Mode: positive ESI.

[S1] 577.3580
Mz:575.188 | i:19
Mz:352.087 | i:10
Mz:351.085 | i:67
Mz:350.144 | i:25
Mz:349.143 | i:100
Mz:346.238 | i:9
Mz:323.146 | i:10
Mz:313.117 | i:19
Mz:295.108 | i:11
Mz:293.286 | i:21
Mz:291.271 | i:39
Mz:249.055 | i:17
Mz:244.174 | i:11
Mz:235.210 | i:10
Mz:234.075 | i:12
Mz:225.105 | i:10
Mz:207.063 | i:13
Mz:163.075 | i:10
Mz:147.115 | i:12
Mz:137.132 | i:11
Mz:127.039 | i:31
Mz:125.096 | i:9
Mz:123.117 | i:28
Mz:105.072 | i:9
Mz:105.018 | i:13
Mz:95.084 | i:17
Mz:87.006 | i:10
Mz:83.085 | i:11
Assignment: Best ion formula, uncertain: C29H53O11+. This ion alone may not settle the call. Much of the strong signal is not assigned to this ion. It comes off at 4.1 min.

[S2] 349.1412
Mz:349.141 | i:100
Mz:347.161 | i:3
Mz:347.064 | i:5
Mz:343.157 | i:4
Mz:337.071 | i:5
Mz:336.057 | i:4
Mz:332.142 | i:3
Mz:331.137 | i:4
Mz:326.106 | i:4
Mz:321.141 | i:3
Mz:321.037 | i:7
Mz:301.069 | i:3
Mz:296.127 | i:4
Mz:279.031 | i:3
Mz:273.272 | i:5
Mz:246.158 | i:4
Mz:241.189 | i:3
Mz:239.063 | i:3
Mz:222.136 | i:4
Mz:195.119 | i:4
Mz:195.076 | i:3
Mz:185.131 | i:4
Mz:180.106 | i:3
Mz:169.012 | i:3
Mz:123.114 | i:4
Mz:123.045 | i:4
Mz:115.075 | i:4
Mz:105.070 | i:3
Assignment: The ion is C20H22NaO4+. This ion alone may not settle the call. It comes off at 4.1 min.

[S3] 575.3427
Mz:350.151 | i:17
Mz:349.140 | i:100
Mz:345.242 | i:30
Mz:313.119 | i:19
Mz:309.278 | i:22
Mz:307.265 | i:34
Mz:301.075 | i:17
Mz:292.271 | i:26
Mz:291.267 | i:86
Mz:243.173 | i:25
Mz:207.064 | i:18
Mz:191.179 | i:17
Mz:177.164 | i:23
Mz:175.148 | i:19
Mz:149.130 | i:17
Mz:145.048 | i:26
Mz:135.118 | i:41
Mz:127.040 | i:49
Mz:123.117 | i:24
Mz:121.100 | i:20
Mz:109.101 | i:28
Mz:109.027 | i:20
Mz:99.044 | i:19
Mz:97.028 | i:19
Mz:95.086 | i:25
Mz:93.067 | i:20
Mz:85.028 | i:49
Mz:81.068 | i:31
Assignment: Best ion formula, uncertain: C29H51O11+. A better scan would help confirm this. Confidence 0.87. It comes off at 4.1 min.
Peak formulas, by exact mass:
81.068: C6H9+
85.028: C4H5O2+
97.028: C5H5O2+
99.044: C5H7O2+
109.027: C6H5O2+
109.101: C8H13+
121.100: C9H13+
123.117: C9H15+
145.048: C6H9O4+
175.148: C13H19+
177.164: C13H21+
191.179: C14H23+
207.064: C11H11O4+
243.173: C17H23O+
291.267: C20H35O+
301.075: C9H17O11+
309.278: C20H37O2+
313.119: C22H17O2+

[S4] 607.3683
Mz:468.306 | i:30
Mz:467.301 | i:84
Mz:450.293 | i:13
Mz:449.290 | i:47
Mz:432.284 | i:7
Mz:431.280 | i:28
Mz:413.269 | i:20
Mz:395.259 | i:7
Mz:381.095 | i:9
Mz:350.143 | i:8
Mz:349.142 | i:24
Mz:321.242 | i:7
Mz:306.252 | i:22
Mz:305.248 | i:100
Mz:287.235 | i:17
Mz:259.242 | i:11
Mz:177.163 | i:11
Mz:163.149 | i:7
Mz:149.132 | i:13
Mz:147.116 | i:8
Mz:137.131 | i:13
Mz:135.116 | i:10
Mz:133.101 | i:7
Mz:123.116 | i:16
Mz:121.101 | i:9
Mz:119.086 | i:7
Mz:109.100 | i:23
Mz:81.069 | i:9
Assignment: Fragments with one fitting formula: 149.132 C11H17+, 147.116 C11H15+, 135.116 C10H15+, 133.101 C10H13+, 123.116 C9H15+, 121.101 C9H13+, 119.086 C9H11+, 109.100 C8H13+, 81.069 C6H9+. It comes off at 4.1 min.

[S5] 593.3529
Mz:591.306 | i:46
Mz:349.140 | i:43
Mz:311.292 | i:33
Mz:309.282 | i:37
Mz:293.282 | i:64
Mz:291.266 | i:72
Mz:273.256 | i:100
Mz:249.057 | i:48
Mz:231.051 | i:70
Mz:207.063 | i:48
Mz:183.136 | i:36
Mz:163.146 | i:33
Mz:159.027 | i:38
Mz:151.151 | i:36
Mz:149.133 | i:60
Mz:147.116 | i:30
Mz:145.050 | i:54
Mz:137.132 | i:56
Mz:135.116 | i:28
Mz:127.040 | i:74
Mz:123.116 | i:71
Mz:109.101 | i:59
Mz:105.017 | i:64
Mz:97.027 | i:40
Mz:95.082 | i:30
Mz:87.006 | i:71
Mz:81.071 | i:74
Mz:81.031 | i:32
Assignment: Likely formula C29H52O12 ([M+H]+, ion C29H53O12+). Confidence 0.78. It comes off at 4.1 min.
Peak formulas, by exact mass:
87.006: C3H3O3+
97.027: C5H5O2+
105.017: C3H5O4+
109.101: C8H13+
123.116: C9H15+
135.116: C10H15+
137.132: C10H17+
147.116: C11H15+
149.133: C11H17+
163.146: C12H19+
183.136: C11H19O2+
207.063: C11H11O4+
273.256: C20H33+
291.266: C20H35O+
293.282: C20H37O+
311.292: C20H39O2+

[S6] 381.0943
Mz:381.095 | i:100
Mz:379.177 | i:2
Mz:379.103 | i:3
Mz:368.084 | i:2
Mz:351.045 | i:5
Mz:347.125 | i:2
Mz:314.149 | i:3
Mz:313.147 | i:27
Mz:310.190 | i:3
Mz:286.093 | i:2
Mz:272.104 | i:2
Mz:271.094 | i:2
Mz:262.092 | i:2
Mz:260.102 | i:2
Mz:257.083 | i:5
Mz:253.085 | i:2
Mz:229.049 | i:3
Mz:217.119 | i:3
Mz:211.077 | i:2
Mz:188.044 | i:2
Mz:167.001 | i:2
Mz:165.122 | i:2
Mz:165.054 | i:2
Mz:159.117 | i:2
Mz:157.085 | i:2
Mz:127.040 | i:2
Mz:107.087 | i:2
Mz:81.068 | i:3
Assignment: Best ion formula, uncertain: C19H18NaO7+. A better scan would help confirm this. It comes off at 4.1 min.

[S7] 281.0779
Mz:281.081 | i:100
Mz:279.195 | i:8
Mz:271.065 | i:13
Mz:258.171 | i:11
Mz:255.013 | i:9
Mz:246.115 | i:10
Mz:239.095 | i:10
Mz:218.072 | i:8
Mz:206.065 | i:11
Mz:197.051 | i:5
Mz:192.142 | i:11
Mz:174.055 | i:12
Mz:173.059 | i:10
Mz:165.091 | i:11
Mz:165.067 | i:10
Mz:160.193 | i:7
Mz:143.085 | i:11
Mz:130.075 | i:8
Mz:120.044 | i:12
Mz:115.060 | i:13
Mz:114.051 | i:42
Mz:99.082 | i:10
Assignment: Fragments with one fitting formula: 143.085 C11H11+. It comes off at 4.2 min.

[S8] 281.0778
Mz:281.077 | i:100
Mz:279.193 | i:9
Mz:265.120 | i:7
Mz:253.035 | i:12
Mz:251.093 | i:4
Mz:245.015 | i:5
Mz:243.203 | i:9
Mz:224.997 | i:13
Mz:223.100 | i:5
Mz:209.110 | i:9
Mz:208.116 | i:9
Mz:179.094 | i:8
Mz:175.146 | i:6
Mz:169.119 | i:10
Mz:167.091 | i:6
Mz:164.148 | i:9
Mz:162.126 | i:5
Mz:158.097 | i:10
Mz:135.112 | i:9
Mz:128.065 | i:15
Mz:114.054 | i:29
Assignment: Best ion formula, uncertain: C15H14NaO4+. A better scan would help confirm this. It comes off at 4.2 min.

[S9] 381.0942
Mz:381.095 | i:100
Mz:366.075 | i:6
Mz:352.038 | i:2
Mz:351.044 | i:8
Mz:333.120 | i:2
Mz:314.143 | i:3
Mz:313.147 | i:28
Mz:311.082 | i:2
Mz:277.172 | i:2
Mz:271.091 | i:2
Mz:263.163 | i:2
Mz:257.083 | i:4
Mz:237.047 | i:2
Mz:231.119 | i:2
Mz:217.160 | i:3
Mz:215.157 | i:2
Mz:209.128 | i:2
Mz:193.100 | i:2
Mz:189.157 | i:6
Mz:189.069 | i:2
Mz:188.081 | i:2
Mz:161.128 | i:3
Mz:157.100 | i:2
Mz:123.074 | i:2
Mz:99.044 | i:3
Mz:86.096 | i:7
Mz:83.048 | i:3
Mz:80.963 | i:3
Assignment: Fragments with one fitting formula: 157.100 C12H13+, 99.044 C5H7O2+, 86.096 C5H12N+. Often a marker: 86.096 (leucine or isoleucine immonium); isomers are possible. It comes off at 4.2 min.

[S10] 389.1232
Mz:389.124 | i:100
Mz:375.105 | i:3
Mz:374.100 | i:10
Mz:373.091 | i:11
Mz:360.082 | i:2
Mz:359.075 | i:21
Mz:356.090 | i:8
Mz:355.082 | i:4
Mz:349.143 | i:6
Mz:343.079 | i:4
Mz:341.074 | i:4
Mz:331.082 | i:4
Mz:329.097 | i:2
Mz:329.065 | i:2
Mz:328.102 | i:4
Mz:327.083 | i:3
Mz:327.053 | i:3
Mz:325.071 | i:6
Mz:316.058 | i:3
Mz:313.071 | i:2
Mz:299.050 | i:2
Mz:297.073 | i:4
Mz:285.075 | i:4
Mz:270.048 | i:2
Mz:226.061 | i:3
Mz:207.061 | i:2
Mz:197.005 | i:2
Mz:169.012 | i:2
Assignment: Formula candidates: C21H17N4O4+, score 0.10. Losses from the precursor: C2H6O to 343.079. It comes off at 4.2 min.

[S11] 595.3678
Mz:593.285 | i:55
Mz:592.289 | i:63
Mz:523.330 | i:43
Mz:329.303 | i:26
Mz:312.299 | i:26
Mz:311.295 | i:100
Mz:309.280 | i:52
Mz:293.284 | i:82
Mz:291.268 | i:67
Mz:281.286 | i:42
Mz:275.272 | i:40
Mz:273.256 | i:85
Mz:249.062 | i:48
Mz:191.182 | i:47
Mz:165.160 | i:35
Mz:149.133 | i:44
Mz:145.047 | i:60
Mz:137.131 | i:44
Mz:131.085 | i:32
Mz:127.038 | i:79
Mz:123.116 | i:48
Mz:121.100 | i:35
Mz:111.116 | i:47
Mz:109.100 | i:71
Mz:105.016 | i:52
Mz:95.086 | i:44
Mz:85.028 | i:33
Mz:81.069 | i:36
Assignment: Fragments with one fitting formula: 149.133 C11H17+, 131.085 C10H11+, 123.116 C9H15+, 121.100 C9H13+, 111.116 C8H15+, 109.100 C8H13+, 85.028 C4H5O2+, 81.069 C6H9+. It comes off at 4.3 min.

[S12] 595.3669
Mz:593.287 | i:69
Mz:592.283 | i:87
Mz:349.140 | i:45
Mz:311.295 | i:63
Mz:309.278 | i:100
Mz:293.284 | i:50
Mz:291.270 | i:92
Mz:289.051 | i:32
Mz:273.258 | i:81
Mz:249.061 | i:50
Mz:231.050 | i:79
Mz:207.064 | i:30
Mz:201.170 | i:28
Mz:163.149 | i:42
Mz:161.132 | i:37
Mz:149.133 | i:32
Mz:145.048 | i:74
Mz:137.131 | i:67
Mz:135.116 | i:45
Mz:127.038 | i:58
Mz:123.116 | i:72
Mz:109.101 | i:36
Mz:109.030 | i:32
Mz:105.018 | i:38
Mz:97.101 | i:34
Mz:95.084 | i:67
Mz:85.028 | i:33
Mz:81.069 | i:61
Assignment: Fragments with one fitting formula: 161.132 C12H17+, 137.131 C10H17+, 135.116 C10H15+, 123.116 C9H15+, 109.101 C8H13+, 105.018 C3H5O4+, 97.101 C7H13+, 95.084 C7H11+, 85.028 C4H5O2+, 81.069 C6H9+. It comes off at 4.3 min.

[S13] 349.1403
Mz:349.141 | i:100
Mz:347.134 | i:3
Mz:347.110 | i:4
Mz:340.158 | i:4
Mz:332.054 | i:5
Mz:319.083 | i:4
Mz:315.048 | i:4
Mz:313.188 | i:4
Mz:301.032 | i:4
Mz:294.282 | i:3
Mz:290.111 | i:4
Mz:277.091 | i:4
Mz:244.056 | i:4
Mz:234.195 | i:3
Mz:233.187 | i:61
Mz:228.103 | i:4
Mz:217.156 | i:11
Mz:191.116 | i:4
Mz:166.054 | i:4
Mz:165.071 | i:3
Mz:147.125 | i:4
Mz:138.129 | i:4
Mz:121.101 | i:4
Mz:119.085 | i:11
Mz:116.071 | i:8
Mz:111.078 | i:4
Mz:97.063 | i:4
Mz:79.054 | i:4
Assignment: The ion is C20H22NaO4+. This ion alone may not settle the call. It comes off at 4.3 min.

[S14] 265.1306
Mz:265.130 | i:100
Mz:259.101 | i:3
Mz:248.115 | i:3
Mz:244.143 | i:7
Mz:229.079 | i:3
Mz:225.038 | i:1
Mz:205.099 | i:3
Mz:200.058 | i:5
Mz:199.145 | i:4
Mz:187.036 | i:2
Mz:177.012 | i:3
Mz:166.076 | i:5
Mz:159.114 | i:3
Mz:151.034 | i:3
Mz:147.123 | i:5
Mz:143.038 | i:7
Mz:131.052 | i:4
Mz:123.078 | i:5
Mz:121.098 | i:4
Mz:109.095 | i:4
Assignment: The ion is C15H18N2NaO+. This ion alone may not settle the call. It comes off at 4.3 min.

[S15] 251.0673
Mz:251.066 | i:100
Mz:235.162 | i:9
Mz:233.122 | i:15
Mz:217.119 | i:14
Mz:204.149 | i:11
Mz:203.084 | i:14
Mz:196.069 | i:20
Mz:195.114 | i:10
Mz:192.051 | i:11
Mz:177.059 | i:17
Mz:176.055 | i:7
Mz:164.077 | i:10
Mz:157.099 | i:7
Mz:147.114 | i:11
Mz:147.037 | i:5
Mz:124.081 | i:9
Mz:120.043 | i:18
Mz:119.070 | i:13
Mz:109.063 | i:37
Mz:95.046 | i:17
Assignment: The ion is C14H12NaO3+. This ion alone may not settle the call. It comes off at 4.4 min.

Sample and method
Species: Citrus sinensis
Mass spectrometer: maXis 4G
Preparation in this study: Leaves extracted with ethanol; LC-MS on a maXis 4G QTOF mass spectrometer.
Material: leaf
Extract: ethanol
Method: maXis 4G LC-MS
Title: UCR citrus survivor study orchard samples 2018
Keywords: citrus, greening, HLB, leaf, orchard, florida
